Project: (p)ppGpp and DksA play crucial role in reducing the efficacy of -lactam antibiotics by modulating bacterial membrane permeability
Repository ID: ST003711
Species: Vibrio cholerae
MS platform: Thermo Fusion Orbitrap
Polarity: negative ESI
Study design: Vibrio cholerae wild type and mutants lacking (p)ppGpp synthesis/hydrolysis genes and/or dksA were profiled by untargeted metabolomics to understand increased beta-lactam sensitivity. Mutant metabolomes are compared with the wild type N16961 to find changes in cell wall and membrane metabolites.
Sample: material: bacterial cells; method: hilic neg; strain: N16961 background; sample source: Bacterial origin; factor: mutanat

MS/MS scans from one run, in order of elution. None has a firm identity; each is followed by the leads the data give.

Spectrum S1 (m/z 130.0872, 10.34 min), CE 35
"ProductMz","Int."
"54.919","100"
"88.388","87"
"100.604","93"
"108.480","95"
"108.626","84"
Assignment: Ion formula probably C6H12NO2-. This scan alone may not settle the call. Some main peaks are unassigned, so the spectrum may be mixed.

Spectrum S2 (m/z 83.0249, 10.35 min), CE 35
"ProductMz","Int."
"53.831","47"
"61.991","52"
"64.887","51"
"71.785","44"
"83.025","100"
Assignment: Ion formula probably C3H3N2O-. This scan alone may not settle the call. Some main peaks are unassigned, so the spectrum may be mixed.

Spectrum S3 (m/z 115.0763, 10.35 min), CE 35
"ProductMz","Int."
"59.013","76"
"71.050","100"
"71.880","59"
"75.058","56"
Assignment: C6H11O2-; most likely C6H12O2 as [M-H]-. No structure assigned. The spectrum may be mixed.
Peak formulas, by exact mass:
  71.050 = C4H7O- (C2H4O lost)
  59.013 = C2H3O2- (C4H8 lost)
Ranked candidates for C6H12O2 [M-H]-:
  CCC(C)CC(=O)O (0.25)
  2,3-dimethylbutyric acid, CC(C)C(C)C(=O)O (0.04)
  4-Methylvaleric acid, CC(C)CCC(=O)O (0.04)
  something else (0.67)

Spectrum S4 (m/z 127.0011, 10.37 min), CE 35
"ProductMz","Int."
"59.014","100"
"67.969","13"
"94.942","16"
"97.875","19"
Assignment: C3H4NaO4-; most likely C3H6O4 as [M+Na-2H]-. No structure assigned. This ion alone may not settle the call.
Peak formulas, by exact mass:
  59.014 = C2H3O2- (CHNaO2 lost)

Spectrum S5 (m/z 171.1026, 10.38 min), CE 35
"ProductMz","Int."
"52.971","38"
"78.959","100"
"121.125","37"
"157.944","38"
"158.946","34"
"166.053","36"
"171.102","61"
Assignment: Ion formula probably C9H15O3-. Some main peaks are unassigned, so the spectrum may be mixed. The spectrum may be mixed.

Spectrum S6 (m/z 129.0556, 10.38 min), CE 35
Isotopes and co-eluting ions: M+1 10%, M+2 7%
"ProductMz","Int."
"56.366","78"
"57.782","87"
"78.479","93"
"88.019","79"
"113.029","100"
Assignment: Ion formula C6H9O3-; adduct and structure open. This scan alone may not settle the call. Some main peaks are unassigned, so the spectrum may be mixed.

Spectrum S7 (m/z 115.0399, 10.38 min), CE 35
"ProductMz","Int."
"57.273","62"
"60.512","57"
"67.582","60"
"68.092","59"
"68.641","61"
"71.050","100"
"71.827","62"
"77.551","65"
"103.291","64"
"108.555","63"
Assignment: Ion formula probably C5H7O3-. This scan alone may not settle the call. Some main peaks are unassigned, so the spectrum may be mixed. The spectrum may be mixed.

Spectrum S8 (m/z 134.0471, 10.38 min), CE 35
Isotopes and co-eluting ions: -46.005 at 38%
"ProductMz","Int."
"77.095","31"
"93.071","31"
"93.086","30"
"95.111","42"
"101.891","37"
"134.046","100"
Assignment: Ion formula probably C5H4N5-. This scan alone may not settle the call. Some main peaks are unassigned, so the spectrum may be mixed.

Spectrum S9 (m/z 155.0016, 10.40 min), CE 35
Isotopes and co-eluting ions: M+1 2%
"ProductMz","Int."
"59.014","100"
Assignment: Ion formula probably C3H7O5S-. This spectrum alone may not be enough to confirm it.
Peak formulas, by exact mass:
  59.014 = C2H3O2- (CH4O3S lost)
Ranked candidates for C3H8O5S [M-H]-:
  LLQ, O=S(=O)(O)CC(O)CO (0.45)
  2,2-dihydroxypropane-1-sulfonic acid, CC(O)(O)CS(=O)(=O)O (0.03)
  something else (0.52)

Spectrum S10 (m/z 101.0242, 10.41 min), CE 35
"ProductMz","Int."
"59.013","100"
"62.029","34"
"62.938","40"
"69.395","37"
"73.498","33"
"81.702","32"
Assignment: Ion formula C4H5O3-; adduct and structure open. This scan alone may not settle the call. Some main peaks are unassigned, so the spectrum may be mixed.

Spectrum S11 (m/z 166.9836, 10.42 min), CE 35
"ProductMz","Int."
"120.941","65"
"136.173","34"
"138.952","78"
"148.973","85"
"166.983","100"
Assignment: Likely inorganic or metal-containing ion.

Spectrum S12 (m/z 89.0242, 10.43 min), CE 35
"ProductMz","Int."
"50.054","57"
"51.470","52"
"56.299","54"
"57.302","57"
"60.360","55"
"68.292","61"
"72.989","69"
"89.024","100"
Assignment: Ion formula probably C3H5O3-. This scan alone may not settle the call. Some main peaks are unassigned, so the spectrum may be mixed.

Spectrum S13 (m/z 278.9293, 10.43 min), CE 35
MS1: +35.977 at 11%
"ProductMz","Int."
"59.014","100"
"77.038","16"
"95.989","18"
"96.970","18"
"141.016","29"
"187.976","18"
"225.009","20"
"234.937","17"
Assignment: Reads as salt cluster ion (C4H6O8ClNaK-). This scan alone may not settle the call.

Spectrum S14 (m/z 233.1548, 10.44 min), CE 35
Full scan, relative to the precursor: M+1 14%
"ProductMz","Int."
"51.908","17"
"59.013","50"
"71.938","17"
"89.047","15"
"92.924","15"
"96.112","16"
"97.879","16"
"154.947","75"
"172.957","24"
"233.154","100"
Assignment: Ion formula probably C15H21O2-. This scan alone may not settle the call. Some main peaks are unassigned, so the spectrum may be mixed.

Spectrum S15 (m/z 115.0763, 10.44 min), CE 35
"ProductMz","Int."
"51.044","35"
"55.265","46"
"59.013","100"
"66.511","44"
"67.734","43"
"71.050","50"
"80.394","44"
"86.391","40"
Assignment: C6H11O2-; most likely C6H12O2 as [M-H]-. No structure assigned. Some main peaks are unassigned, so the spectrum may be mixed. The spectrum may be mixed.

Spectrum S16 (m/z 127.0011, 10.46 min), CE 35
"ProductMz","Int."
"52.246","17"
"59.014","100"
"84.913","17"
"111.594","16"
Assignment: Ion formula probably C3H4NaO4-. This ion alone may not settle the call.
Peak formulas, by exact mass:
  59.014 = C2H3O2- (CHNaO2 lost)

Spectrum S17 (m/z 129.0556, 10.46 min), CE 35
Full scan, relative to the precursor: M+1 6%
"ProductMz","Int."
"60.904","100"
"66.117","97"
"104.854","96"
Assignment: Ion formula C6H9O3-; adduct and structure open. This scan alone may not settle the call. Some main peaks are unassigned, so the spectrum may be mixed.

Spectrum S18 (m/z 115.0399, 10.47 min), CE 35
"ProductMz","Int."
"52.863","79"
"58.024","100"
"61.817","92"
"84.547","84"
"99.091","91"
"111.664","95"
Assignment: Ion formula probably C5H7O3-. This scan alone may not settle the call. Some main peaks are unassigned, so the spectrum may be mixed. The spectrum may be mixed.

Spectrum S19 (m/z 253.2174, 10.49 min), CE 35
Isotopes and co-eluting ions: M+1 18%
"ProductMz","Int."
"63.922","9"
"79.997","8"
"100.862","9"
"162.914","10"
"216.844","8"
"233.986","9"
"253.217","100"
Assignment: Ion formula probably C16H29O2-.

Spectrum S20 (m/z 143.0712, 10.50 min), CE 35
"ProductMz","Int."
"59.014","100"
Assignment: C7H11O3-; most likely C7H12O3 as [M-H]-. No structure assigned. The spectrum may be mixed.
Peak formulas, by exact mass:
  59.014 = C2H3O2- (C5H8O lost)

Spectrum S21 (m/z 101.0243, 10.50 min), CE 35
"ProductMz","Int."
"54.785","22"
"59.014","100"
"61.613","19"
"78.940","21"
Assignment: C4H5O3-; most likely C4H6O3 as [M-H]-. No structure assigned. This scan alone may not settle the call.
Peak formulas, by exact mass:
  59.014 = C2H3O2- (C2H2O lost)
Ranked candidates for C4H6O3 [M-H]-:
  Acetic anhydride, CC(=O)OC(C)=O (0.18)
  3,4-dihydroxybut-3-en-2-one, CC(=O)C(O)=CO (0.15)
  Methyl pyruvate, COC(=O)C(C)=O (0.03)
  something else (0.64)

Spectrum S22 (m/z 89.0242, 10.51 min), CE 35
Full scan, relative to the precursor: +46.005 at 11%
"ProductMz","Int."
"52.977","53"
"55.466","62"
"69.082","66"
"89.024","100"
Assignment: Ion formula probably C3H5O3-. This scan alone may not settle the call. Some main peaks are unassigned, so the spectrum may be mixed.

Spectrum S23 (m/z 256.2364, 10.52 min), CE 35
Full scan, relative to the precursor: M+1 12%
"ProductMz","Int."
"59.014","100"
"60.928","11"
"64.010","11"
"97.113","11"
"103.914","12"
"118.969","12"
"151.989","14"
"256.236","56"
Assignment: Ion formula C16H31O2-; adduct and structure open. The selected precursor is its M+1 isotope peak.

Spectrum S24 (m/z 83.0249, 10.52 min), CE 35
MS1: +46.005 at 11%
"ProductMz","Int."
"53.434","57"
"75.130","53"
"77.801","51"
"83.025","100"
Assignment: Ion formula probably C3H3N2O-. This scan alone may not settle the call. Some main peaks are unassigned, so the spectrum may be mixed.

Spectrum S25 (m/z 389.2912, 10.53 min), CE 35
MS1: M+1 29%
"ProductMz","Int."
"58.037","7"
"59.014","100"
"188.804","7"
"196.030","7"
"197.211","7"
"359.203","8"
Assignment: Ion formula probably C21H41O6-.
Peak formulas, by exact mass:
  59.014 = C2H3O2-
